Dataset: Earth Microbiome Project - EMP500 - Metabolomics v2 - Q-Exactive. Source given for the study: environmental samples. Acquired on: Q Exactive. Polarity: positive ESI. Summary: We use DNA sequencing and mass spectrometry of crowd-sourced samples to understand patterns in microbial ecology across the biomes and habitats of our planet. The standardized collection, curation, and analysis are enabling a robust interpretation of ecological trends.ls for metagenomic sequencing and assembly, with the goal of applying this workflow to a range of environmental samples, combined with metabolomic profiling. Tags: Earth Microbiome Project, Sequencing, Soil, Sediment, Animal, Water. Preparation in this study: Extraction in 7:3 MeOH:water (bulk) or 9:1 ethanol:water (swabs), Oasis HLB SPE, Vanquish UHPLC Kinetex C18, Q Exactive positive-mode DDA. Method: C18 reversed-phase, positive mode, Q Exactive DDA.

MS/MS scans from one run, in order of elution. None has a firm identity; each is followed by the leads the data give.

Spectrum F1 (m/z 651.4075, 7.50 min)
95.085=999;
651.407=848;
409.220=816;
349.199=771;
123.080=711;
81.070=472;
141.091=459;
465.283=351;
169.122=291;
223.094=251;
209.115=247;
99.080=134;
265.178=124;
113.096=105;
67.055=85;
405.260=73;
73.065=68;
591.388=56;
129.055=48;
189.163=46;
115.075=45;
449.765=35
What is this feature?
Tentative composition C32H55N6O8+. The call may need more than this one scan.

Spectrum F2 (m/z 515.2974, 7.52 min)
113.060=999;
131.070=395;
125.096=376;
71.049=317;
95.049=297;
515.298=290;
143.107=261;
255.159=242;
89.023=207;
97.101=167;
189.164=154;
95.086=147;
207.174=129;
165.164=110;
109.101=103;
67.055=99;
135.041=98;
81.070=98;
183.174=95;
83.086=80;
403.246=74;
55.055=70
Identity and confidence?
Candidate ion formulas, none certain: C28H42F3O5+ (100% of fragment height); C23H48O10P+ (96% of fragment height). If C28H42F3O5+: peaks explained: 131.070 C6H11O3+, 125.096 C8H13O+, 113.060 C6H9O2+.

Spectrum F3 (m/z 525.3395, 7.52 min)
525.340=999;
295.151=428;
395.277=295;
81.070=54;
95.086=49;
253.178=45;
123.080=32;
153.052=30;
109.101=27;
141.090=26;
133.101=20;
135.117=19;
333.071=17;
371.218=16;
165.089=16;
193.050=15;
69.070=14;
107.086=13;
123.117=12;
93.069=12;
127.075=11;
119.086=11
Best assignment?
Small ions: 123.080 C8H11O+, 109.101 C8H13+, 95.086 C7H11+, 81.070 C6H9+. Candidate ion formulas, none certain: C27H50NaO8+ (89% of fragment height).

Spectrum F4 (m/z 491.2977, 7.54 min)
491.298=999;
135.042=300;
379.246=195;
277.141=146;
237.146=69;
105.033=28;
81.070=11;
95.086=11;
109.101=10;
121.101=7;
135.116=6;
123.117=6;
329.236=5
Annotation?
Tentative composition C26H44NaO7+.

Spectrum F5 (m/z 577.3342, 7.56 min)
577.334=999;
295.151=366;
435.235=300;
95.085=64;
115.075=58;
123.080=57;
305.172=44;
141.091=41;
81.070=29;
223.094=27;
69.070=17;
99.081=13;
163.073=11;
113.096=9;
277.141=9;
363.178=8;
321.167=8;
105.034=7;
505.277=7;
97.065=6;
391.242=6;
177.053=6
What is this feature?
Small ions: 141.091 C8H13O2+, 123.080 C8H11O+, 115.075 C6H11O2+, 95.085 C7H11+, 81.070 C6H9+.

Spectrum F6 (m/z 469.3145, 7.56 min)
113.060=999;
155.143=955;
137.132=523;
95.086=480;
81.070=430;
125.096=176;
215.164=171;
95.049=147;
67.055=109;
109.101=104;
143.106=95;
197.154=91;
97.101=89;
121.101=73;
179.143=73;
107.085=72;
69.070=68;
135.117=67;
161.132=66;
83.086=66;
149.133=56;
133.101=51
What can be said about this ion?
Small ions: 155.143 C10H19O+, 137.132 C10H17+, 125.096 C8H13O+, 113.060 C6H9O2+, 95.086 C7H11+, 95.049 C6H7O+, 81.070 C6H9+, 67.055 C5H7+. Candidate ion formulas, none certain: C26H45O7+ (100% of fragment height).

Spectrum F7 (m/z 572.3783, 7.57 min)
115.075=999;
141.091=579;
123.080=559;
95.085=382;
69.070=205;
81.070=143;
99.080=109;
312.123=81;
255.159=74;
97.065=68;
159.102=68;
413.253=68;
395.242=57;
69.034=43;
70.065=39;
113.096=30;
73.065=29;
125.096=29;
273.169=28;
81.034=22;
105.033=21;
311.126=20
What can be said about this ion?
Fragment formulas: 141.091 C8H13O2+, 115.075 C6H11O2+. Tentative composition C30H54NO9+.

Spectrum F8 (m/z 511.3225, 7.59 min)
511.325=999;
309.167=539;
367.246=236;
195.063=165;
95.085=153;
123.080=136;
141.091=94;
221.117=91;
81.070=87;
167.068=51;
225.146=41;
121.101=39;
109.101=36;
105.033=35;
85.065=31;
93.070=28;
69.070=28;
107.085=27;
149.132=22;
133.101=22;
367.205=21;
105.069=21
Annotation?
Small ions: 141.091 C8H13O2+, 123.080 C8H11O+, 109.101 C8H13+, 105.033 C7H5O+, 95.085 C7H11+, 93.070 C7H9+, 85.065 C5H9O+, 81.070 C6H9+. Candidate ion formulas, none certain: C26H48NaO8+ (97% of fragment height).

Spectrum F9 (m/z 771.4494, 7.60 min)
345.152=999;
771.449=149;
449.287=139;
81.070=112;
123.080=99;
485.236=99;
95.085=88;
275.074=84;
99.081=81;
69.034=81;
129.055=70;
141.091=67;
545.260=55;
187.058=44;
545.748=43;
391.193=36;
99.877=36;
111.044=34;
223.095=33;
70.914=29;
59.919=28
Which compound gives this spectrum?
Small ions: 141.091 C8H13O2+, 129.055 C6H9O3+, 123.080 C8H11O+, 99.081 C6H11O+, 95.085 C7H11+, 81.070 C6H9+, 69.034 C4H5O+.

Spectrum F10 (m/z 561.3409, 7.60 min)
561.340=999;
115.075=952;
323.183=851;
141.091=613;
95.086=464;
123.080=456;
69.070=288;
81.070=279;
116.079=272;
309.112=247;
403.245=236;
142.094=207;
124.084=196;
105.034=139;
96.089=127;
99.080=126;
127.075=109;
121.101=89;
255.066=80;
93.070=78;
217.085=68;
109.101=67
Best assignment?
Small ions: 141.091 C8H13O2+, 127.075 C7H11O2+, 123.080 C8H11O+, 115.075 C6H11O2+, 99.080 C6H11O+, 95.086 C7H11+, 81.070 C6H9+, 69.070 C5H9+.

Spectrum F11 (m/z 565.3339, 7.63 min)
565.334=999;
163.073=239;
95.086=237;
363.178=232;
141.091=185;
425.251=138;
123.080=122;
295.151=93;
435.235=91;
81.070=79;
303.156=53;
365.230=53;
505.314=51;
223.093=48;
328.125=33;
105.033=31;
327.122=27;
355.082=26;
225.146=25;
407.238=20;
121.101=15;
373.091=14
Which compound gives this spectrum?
Mass differences fit C2H4O2 to 505.314. Small ions: 141.091 C8H13O2+, 123.080 C8H11O+, 95.086 C7H11+, 81.070 C6H9+.

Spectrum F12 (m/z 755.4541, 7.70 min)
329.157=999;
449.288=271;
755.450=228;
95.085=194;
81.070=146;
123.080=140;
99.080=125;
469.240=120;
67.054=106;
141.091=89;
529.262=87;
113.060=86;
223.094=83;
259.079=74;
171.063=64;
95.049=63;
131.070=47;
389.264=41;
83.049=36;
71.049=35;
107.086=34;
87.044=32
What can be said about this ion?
Peaks explained: 449.288 C24H42NaO6+, 329.157 C14H26NaO7+. Tentative composition C38H68NaO13+.

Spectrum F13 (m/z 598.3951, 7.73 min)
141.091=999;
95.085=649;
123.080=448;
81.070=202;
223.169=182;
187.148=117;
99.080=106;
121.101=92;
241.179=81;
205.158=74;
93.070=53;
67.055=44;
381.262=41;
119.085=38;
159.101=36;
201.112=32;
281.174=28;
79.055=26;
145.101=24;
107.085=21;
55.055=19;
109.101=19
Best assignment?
Main product ions: 223.169 C14H23O2+, 187.148 C14H19+, 141.091 C8H13O2+, 123.080 C8H11O+, 95.085 C7H11+, 81.070 C6H9+. Tentative composition C32H56NO9+.
Possible structures (probability): CCC(OC)C(C)C1OC1C(OC)C(C)C=CC=C(C)C1OC(=O)CC(O)CCC(C)(O)C(OC(C)=O)C=CC1C as [M+NH4]+: 20%; CCC(O)C(C)CC(O)CC(C)C=CC=C(C)C1OC(=O)CC(OC(C)=O)CCC(C)(O)C(OC(C)=O)C=CC1C as [M+NH4]+: 8%; CCC(=O)OC1C=CC(C)C(C(C)=CC=CC(C)C(O)C2OC2C(C)C(CC)OC)OC(=O)CC(O)CCC1(C)O as [M+NH4]+: 6%; CCOC1(C)CCC(O)CC(=O)OC(C(C)=CC=CC(C)(O)CC2OC2C(C)C(O)CC)C(C)C=CC1OC(C)=O as [M+NH4]+: 4%; CCC(OC)C(C)CC(O)C(O)C(C)C=CC=C(C)C1OC(=O)CC(O)CCC(C)(O)C(OC(=O)N(C)C)C=CC1C as [M+H]+: 3%; not listed: 59%

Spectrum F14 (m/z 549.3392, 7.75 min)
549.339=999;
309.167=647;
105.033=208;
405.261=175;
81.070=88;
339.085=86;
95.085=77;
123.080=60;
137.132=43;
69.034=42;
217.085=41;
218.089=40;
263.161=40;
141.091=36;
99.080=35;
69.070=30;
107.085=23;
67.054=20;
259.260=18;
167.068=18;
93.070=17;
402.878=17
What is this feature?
Small ions: 141.091 C8H13O2+, 137.132 C10H17+, 99.080 C6H11O+, 95.085 C7H11+, 81.070 C6H9+, 69.034 C4H5O+.

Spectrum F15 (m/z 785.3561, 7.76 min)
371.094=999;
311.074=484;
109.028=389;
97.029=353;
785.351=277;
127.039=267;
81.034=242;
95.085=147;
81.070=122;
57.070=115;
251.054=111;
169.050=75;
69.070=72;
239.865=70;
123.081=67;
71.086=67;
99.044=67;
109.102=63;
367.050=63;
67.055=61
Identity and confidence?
Small ions: 127.039 C6H7O3+, 109.028 C6H5O2+, 97.029 C5H5O2+, 95.085 C7H11+, 81.070 C6H9+, 81.034 C5H5O+, 69.070 C5H9+, 57.070 C4H9+.

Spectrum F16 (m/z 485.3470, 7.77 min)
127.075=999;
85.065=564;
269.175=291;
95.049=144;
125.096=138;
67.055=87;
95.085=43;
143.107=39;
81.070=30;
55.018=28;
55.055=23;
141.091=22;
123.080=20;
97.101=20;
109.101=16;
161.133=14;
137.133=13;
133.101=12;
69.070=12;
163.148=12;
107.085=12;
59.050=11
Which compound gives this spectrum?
Fragments: 269.175 C15H25O4+, 127.075 C7H11O2+, 125.096 C8H13O+, 95.049 C6H7O+, 85.065 C5H9O+, 67.055 C5H7+. Tentative composition C27H49O7+.

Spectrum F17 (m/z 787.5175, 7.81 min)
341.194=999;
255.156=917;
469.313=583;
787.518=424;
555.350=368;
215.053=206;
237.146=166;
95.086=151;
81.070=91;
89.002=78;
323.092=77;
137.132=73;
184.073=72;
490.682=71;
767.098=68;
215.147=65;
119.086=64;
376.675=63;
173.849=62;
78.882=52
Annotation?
Small ions: 137.132 C10H17+, 119.086 C9H11+, 95.086 C7H11+, 81.070 C6H9+.

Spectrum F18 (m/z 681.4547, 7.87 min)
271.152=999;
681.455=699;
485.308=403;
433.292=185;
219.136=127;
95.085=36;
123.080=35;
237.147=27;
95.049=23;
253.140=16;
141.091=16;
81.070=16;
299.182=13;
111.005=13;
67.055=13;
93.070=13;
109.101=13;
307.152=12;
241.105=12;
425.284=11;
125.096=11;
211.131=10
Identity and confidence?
Candidate ion formulas, none certain: C36H66NaO10+ (98% of fragment height).

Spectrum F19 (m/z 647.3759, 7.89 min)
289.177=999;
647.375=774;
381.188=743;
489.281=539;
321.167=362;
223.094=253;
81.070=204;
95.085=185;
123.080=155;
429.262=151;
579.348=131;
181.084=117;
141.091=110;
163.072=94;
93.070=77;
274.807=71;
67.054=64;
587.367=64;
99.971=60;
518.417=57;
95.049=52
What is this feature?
Small ions: 141.091 C8H13O2+, 123.080 C8H11O+, 95.085 C7H11+, 95.049 C6H7O+, 93.070 C7H9+, 81.070 C6H9+, 67.054 C5H7+.

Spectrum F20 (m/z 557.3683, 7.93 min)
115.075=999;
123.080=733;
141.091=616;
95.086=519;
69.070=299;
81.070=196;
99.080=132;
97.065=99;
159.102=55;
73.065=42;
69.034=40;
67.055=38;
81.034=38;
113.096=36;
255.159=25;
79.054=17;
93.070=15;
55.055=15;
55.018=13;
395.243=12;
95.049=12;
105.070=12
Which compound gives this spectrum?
Candidate ion formulas, none certain: C30H53O9+ (100% of fragment height). If C30H53O9+: assigned ions: 141.091 C8H13O2+, 123.080 C8H11O+, 115.075 C6H11O2+, 95.086 C7H11+.

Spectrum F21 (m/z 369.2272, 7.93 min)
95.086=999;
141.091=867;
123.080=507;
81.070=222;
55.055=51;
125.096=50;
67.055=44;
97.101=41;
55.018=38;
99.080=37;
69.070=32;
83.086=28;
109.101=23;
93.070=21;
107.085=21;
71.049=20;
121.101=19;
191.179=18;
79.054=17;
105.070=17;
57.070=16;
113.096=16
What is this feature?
Tentative composition C20H33O6+. The call may need more than this one scan.

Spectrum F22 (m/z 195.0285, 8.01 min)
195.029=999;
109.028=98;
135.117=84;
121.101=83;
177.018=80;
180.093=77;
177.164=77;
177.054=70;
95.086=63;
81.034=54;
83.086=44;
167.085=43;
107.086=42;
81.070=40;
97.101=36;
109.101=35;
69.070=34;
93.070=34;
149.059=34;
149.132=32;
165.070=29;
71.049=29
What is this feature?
Mass differences fit H2O to 177.018, C3H2O3 to 109.028. Tentative composition C9H7O5+.
